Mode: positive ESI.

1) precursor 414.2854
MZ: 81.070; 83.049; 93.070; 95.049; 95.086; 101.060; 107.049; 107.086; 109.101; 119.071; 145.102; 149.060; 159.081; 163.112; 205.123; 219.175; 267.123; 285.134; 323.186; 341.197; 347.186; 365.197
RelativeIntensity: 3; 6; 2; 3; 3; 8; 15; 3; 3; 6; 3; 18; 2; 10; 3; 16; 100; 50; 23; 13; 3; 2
Composition C22H40NO6+; not identified further. Some main peaks are unassigned, so the spectrum may be mixed. RT = 9.5 min

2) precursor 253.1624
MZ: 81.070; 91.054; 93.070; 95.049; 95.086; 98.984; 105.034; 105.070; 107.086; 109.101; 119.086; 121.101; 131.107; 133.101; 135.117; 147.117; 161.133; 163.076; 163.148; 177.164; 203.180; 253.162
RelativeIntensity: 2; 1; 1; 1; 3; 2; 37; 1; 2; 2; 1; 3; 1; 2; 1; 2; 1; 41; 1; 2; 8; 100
By mass alone: 147.117 C11H15+, 121.101 C9H13+, 107.086 C8H11+, 95.086 C7H11+. Formula: undetermined. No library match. RT = 9.5 min

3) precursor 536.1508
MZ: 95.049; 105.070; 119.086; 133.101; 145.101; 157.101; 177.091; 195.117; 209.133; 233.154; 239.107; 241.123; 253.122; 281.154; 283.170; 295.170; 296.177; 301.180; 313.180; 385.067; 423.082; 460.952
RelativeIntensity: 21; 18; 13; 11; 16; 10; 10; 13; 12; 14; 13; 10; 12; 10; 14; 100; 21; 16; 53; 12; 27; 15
By mass alone: 157.101 C12H13+, 145.101 C11H13+, 133.101 C10H13+, 119.086 C9H11+, 105.070 C8H9+, 95.049 C6H7O+. Formula: undetermined. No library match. RT = 9.6 min

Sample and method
Source given for the study: environmental samples
Acquired on: Q Exactive
Preparation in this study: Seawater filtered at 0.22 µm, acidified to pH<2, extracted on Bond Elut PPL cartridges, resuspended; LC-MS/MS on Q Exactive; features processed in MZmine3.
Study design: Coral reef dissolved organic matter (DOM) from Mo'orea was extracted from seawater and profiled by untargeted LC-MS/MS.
Material: seawater DOM (PPL extract)
Method: Q Exactive LC-MS/MS, PPL extract
Setting: coral reef, Mo'orea
Project: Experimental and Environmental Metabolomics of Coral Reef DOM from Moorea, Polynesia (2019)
